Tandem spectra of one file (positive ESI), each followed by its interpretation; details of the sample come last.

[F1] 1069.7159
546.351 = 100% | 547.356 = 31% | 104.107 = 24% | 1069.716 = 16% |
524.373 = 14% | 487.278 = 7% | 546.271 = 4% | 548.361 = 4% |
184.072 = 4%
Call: Composition C52H108N2NaO14P2+; not identified further. Some main peaks are unassigned, so the spectrum may be mixed. tR 7.2 min.

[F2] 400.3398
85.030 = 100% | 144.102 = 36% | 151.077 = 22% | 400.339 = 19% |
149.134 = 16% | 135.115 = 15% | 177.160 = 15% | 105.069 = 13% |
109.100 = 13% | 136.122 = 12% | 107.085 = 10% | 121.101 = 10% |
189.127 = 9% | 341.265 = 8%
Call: Composition C23H46NO4+; not identified further. A better scan would help confirm this. tR 7.3 min.

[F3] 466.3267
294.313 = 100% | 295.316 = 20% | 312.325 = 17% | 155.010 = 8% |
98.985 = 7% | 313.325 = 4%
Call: Composition C23H49NO6P+; not identified further. A better scan would help confirm this. tR 7.4 min.

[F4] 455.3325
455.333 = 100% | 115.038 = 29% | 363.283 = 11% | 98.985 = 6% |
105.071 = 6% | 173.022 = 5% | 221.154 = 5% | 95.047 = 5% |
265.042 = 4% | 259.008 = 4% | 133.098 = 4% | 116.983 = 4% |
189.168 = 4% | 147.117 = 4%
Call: Composition C24H48NaO6+; not identified further. A better scan would help confirm this. tR 7.4 min.

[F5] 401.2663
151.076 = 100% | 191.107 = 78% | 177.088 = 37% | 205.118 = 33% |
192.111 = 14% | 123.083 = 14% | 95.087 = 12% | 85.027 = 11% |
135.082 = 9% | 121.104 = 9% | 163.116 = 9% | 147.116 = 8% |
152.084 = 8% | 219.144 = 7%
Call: C25H37O4+; most likely C25H36O4 as [M+H]+. No structure assigned. A better scan would help confirm this. tR 7.4 min.
Ranked candidates for C25H36O4 [M+H]+: 11'-carboxy-gamma-tocotrienol, CC(=CCCC1(C)CCc2cc(O)c(C)c(C)c2O1)CCC=C(C)CCC(=O)O, p=0.17 | not listed, p=0.83
Assigned peaks: 147.116: C11H15+ | 151.076: C9H11O2+ | 191.107: C12H15O2+

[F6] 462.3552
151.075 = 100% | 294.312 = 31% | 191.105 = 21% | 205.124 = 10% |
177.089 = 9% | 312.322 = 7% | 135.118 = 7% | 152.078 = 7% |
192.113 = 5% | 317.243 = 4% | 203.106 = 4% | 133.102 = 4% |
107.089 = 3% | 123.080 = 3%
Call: Tentative composition C28H48NO4+. A better scan would help confirm this. tR 7.4 min.
Assigned peaks: 151.075: C9H11O2+ | 203.106: C13H15O2+

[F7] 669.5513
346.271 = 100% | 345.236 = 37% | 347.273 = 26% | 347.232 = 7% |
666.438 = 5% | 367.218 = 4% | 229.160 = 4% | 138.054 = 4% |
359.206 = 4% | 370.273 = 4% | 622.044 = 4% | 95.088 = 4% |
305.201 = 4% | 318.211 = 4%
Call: Tentative composition C40H74N2NaO4+. tR 7.4 min.
Assigned peaks: 229.160: C16H21O+ | 346.271: C20H37NNaO2+

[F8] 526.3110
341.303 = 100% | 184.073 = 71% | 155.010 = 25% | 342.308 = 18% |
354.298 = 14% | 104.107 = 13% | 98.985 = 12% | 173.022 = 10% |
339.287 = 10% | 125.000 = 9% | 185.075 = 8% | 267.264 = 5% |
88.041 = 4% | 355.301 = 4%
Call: Composition C24H49NO9P+; not identified further. tR 7.4 min.
Assigned peaks: 98.985: H4O4P+ | 104.107: C5H14NO+ | 125.000: C2H6O4P+ | 155.010: C3H8O5P+ | 184.073: C5H15NO4P+ | 339.287: C21H39O3+ | 354.298: C21H40NO3+

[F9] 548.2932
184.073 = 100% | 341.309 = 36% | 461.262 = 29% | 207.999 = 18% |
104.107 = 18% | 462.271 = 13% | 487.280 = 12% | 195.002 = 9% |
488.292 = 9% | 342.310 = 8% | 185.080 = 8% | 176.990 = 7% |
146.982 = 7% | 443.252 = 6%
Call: Tentative composition C24H48NNaO9P+. tR 7.5 min.
Assigned peaks: 104.107: C5H14NO+ | 146.982: C2H5NaO4P+ | 185.080: C7H14NaO4+ | 195.002: C3H9NaO6P+ | 207.999: C3H8NNaO6P+ | 443.252: C21H41NaO6P+ | 487.280: C23H45NaO7P+ (CH3NO2 lost)

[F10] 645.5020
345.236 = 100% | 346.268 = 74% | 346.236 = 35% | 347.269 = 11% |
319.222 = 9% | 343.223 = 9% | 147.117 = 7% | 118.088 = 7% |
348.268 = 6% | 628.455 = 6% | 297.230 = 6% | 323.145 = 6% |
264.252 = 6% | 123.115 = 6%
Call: Fragments with one fitting formula: 147.117 C11H15+. No formula scored well. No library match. tR 7.5 min.

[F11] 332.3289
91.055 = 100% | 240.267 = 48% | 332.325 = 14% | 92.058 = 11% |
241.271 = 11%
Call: Composition C23H42N+; not identified further. Class: Benzene and substituted derivatives. A better scan would help confirm this. tR 7.5 min.
Assigned peaks: 91.055: C7H7+

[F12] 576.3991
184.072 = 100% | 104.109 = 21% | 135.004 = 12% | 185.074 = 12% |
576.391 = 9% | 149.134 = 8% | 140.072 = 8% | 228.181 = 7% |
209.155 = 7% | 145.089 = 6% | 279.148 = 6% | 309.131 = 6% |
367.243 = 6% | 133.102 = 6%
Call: Tentative composition C30H59NO7P+. Class: Glycerophospholipids. tR 7.5 min.
Assigned peaks: 133.102: C10H13+ | 184.072: C9H12O4+•

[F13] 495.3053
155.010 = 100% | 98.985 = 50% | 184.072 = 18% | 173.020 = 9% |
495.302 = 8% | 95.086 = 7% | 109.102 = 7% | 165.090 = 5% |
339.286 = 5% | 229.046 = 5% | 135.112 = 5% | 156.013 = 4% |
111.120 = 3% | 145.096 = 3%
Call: Tentative composition C24H48O8P+. A better scan would help confirm this. tR 7.6 min.
Assigned peaks: 95.086: C7H11+ | 109.102: C8H13+ | 155.010: C3H8O5P+ | 165.090: C10H13O2+ | 173.020: C3H10O6P+ | 184.072: C9H12O4+•

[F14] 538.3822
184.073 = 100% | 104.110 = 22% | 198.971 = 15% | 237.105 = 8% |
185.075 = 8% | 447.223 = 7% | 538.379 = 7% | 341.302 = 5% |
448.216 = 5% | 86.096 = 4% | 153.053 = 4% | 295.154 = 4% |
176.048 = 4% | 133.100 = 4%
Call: A weak lead: LPC 19:0, C27H56NO7P, [M+H]+. A better scan would help confirm this. tR 7.6 min.
Assigned peaks: 86.096: C5H12N+ | 184.073: C5H15NO4P+

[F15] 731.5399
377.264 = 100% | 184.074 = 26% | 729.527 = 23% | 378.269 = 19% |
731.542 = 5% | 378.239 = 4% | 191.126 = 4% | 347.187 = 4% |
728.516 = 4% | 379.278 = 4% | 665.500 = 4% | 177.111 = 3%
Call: Tentative composition C42H76NaO8+. A better scan would help confirm this. tR 7.9 min.

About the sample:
Source: Mus musculus
Instrument: maXis 4G
Sample: material: caecum; extract: methanol-water (7:3); treatment: glycocholic acid gavage
Data set: Bile acids gavage experiment
Repository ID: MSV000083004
